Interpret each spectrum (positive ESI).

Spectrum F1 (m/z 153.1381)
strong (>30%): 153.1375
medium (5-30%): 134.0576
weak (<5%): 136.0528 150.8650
Ion formula probably C9H17N2+. This scan alone may not settle the call. RT = 12.9 min

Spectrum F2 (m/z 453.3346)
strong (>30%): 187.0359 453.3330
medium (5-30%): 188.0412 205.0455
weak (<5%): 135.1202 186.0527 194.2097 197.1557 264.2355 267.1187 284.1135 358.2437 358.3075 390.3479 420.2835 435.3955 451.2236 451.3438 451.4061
Ion formula probably C30H45O3+. This scan alone may not settle the call. RT = 12.9 min

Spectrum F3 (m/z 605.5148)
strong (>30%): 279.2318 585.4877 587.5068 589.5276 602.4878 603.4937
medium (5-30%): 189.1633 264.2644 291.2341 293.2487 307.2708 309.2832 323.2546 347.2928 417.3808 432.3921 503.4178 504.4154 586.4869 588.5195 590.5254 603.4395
Ion formula probably C38H69O5+. RT = 13.0 min

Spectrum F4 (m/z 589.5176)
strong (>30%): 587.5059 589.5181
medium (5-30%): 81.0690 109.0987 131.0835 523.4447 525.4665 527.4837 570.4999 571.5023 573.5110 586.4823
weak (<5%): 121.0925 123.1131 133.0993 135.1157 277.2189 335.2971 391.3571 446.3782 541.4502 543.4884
Mass differences fit H2O to 571.5023. Low-mass fragments fit 135.1157 C10H15+, 81.0690 C6H9+. RT = 13.0 min

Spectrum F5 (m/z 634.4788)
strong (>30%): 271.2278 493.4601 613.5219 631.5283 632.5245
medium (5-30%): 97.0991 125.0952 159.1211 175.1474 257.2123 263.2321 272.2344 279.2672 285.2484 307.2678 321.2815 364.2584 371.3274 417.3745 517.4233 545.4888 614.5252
No confident match or formula. RT = 13.0 min

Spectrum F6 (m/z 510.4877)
strong (>30%): 264.2682 [C18H34N+] 492.4760 [C32H62NO2+ loss of H2O] 493.4809
medium (5-30%): 224.2374 [C15H30N+] 236.2382 265.2699 282.2808 474.4643 [C32H60NO+ loss of 2 H2O] 494.4868
weak (<5%): 135.1142 163.1429 228.2365 252.2691 254.2431 256.2647 263.2707 306.1851 463.4702 475.4706 489.8100 507.3867 508.4117
Ion C32H64NO3+, likely [M+H]+ of C32H63NO3; structure open. This scan alone may not settle the call. (p = 0.81). RT = 13.1 min

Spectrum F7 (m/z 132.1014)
strong (>30%): 86.0951 [C5H12N+ loss of CH2O2] 132.1005 [C6H14NO2+ precursor]
medium (5-30%): 90.0557
weak (<5%): 90.0008 97.0089 115.0206 120.0117 121.9637 123.9631
Ion C6H14NO2+, likely [M+H]+ of C6H13NO2; structure open. Class: Carboxylic acids and derivatives. This scan alone may not settle the call. (p = 0.85). RT = 13.2 min.
Possible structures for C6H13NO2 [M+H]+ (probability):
  Leucine, CC(C)CC(N)C(=O)O 39%
  Isoleucine, CCC(C)C(N)C(=O)O 6%
  not listed 55%

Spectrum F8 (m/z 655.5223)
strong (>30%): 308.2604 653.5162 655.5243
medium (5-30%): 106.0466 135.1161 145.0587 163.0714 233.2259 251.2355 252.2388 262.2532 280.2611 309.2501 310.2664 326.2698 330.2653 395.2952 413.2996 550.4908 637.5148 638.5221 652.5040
Ion formula probably C37H71N2O7+. This scan alone may not settle the call. RT = 13.2 min

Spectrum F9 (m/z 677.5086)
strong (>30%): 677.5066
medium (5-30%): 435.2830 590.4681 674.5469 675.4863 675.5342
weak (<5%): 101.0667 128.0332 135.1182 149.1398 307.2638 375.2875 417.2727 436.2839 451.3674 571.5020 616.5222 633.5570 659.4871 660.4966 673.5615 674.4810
Composition C37H70N2NaO7+; not identified further. This ion alone may not settle the call. RT = 13.2 min

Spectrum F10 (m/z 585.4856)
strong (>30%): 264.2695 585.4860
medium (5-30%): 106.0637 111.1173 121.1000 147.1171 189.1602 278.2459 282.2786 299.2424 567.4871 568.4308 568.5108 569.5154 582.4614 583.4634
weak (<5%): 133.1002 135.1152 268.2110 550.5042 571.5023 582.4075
Ion formula probably C38H65O4+. This scan alone may not settle the call. RT = 13.2 min

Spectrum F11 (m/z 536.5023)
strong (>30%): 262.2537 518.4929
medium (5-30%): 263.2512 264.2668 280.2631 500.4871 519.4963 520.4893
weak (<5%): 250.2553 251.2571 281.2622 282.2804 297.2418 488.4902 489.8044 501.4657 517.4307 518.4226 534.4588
Composition C34H66NO3+; not identified further. This scan alone may not settle the call. RT = 13.2 min

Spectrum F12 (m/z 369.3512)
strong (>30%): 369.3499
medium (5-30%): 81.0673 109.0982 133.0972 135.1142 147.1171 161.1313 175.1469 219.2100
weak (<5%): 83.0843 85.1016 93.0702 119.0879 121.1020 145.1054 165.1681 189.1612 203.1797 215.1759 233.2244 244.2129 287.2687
Composition C27H45+; not identified further. RT = 13.3 min

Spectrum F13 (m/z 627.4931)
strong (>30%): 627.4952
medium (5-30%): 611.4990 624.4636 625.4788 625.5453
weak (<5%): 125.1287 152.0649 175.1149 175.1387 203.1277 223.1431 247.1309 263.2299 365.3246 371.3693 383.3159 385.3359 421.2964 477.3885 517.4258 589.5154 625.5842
Ion formula probably C38H68NaO5+. This ion alone may not settle the call. RT = 13.3 min

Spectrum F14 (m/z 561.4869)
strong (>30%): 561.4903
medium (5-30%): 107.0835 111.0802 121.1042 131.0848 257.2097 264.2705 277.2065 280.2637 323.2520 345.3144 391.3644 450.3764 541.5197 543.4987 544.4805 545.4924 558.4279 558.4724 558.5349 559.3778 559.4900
Low-mass fragments fit 131.0848 C10H11+, 111.0802 C7H11O+. RT = 13.3 min

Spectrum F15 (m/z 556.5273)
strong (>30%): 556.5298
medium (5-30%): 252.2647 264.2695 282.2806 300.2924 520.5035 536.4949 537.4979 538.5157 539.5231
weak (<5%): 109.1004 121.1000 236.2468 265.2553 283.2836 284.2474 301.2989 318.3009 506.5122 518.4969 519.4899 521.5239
Ion formula probably C34H70NO4+. This scan alone may not settle the call. RT = 13.3 min

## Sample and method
Sample origin: Mus musculus
Mass spectrometer: maXis
Preparation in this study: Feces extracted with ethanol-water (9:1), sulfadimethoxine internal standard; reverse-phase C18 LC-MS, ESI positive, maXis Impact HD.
Antibiotics: none
Material: feces
Extract: ethanol-water (9:1)
Method: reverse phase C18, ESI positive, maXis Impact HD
Genotype: Iga knockout
Strain: C57Bl/6
Time: 11 months
Treatment: high-fat diet
Health: NASH, HCC, no IgA
Project: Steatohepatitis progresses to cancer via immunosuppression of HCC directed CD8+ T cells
